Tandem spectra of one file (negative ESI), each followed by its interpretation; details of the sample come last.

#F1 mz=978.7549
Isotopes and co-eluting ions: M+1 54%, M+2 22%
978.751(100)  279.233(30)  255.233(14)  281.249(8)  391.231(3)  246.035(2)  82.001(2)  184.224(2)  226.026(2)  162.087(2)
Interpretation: Ion C57H105NO9P-, likely [M-H]- of C57H106NO9P; structure open. Class: Glycerophospholipids. Observed at 1435 s. CE 21.5.
Peaks:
978.751 C57H105NO9P- (precursor)
281.249 C18H33O2-
279.233 C18H31O2-
255.233 C16H31O2-
Structure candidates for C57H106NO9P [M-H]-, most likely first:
CCCCCC=CCC=CCCCCCCCC(=O)OC(COC(=O)CCCCCCCCCCCCCCC)COP(=O)(O)OCCNC(=O)CCCCCCCCCC=CCCCCCC, p=19%
none of these, p=81%

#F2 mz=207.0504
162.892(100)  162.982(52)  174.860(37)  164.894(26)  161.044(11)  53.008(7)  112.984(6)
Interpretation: Likely inorganic or metal-containing ion. The spectrum may be mixed. Observed at 1374 s. CE 21.5.

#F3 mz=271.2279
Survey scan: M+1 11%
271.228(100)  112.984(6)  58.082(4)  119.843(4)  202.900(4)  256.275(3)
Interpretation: Ion formula C16H31O3-; adduct and structure open. A better scan would help confirm this. Observed at 1389 s. CE 21.5.

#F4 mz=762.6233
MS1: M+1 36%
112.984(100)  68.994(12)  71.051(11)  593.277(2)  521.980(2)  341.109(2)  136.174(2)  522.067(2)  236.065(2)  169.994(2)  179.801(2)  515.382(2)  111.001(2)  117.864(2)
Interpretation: Ion formula probably C44H85NNaO7-. Another ion of the same compound would help confirm this. Observed at 1406 s. CE 21.5.

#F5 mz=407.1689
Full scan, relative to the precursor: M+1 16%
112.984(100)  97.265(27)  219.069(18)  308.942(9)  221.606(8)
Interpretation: Ion formula C19H26F3O6-; adduct and structure open. Another ion of the same compound would help confirm this. Observed at 1395 s. CE 21.5.

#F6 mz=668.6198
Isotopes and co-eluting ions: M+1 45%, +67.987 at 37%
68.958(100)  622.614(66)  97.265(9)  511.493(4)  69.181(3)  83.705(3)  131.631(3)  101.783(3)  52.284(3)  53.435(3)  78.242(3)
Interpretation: Ion formula C41H82NO5-; adduct and structure open. Some main peaks are unassigned, so the spectrum may be mixed. Observed at 1407 s. CE 21.5.

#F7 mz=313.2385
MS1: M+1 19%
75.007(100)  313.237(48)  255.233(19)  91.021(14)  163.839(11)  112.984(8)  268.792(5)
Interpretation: Ion C18H33O4-, likely [M-H]- of C18H34O4; structure open. Some main peaks are unassigned, so the spectrum may be mixed. Observed at 1382 s. CE 21.5.

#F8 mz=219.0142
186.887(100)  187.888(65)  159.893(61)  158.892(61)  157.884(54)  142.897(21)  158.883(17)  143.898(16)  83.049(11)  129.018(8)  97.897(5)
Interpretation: Likely inorganic or metal-containing ion. The spectrum may be mixed. Observed at 1440 s. CE 21.5.

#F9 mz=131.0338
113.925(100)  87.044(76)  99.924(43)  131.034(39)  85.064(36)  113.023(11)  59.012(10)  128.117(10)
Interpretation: Precursor loses CO2 to 87.044. The spectrum may be mixed. Observed at 1402 s. CE 21.5.

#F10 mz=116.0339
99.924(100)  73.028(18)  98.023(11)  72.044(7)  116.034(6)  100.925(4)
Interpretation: No confident match or formula. The spectrum may be mixed. Observed at 1423 s. CE 21.5.

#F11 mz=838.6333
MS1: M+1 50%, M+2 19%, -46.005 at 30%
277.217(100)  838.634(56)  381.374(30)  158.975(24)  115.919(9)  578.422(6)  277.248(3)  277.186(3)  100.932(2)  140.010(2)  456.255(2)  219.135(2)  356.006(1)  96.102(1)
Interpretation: Ion formula probably C48H89NO8P-. Observed at 1407 s. CE 21.5.
Peaks:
838.634 C48H89NO8P- (precursor)
381.374 C25H49O2-
277.217 C18H29O2-

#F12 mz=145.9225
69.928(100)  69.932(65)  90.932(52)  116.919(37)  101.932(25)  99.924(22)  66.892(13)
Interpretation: Likely inorganic or metal-containing ion. Observed at 1423 s. CE 21.5.

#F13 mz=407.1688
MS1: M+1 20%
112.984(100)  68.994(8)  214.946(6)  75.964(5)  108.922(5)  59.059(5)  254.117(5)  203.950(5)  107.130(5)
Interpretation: Ion formula C19H26F3O6-; adduct and structure open. Another ion of the same compound would help confirm this. Observed at 1408 s. CE 21.5.

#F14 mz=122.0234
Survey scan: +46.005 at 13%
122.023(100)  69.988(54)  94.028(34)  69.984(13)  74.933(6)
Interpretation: Likely inorganic or metal-containing ion. A better scan would help confirm this. Observed at 1442 s. CE 21.5.

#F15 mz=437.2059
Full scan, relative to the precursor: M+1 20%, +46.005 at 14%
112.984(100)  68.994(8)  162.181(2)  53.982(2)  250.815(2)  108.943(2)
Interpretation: Ion formula probably C23H30N2NaO5-. Another ion of the same compound would help confirm this. Observed at 1405 s. CE 21.5.

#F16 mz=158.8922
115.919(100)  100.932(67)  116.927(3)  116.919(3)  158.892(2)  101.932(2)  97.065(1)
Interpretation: Likely inorganic or metal-containing ion. The spectrum may be mixed. Observed at 1444 s. CE 21.5.

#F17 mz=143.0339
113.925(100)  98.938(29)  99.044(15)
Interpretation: Likely inorganic or metal-containing ion. The spectrum may be mixed. Observed at 1372 s. CE 21.5.

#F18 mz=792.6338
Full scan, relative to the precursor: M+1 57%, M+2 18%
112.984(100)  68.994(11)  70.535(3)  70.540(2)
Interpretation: Ion formula probably C45H87NNaO8-. Another ion of the same compound would help confirm this. Observed at 1433 s. CE 21.5.

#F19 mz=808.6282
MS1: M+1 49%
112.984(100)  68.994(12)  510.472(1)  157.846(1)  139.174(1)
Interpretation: Ion formula probably C45H87NNaO9-. Another ion of the same compound would help confirm this. Observed at 1385 s. CE 21.5.

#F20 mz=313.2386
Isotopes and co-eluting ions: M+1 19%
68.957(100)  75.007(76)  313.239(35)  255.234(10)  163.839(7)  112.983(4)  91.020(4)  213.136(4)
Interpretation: Ion formula probably C18H33O4-. Observed at 1435 s. CE 21.5.

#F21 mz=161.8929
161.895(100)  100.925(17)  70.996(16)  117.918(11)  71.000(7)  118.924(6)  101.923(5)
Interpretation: Likely inorganic or metal-containing ion. The spectrum may be mixed. Observed at 1399 s. CE 21.5.

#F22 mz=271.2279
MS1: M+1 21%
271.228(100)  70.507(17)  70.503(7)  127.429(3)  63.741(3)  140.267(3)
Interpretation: Ion formula probably C16H31O3-. A better scan would help confirm this. Observed at 1412 s. CE 21.5.

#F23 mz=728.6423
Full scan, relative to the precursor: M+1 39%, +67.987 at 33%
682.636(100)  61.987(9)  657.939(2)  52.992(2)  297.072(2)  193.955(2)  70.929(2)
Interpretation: Ion formula probably C43H86NO7-. Observed at 1376 s. CE 21.5.
Peaks:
682.636 C42H84NO5- (CH2O2 lost)

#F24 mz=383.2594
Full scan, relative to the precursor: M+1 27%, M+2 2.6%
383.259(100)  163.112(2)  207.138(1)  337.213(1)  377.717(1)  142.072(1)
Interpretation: Ion formula C25H35O3-; adduct and structure open. A better scan would help confirm this. Observed at 1403 s. CE 21.5.
Peaks:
383.259 C25H35O3- (precursor)
207.138 C13H19O2-
163.112 C11H15O-
Structure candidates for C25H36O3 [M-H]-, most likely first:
CCOC(c1cc(C)cc(C(C)(C)C)c1O)c1cc(C)cc(C(C)(C)C)c1O, p=12%
none of these, p=88%

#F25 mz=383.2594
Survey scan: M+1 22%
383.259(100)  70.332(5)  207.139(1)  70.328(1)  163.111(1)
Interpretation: Ion C25H35O3-, likely [M-H]- of C25H36O3; structure open. Observed at 1441 s. CE 21.5.

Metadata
Organism: Solanum lycopersicum
Instrument: Thermo Q Exactive Plus Orbitrap
Preparation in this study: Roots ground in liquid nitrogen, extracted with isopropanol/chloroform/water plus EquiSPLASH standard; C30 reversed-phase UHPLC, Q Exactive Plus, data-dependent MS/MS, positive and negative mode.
Run details: method: C30 reversed phase, negative mode; strain: Moneymaker; material: roots; extract: isopropanol/chloroform/methanol lipid extraction; treatment: hypoxia (48 h waterlogging)
Project: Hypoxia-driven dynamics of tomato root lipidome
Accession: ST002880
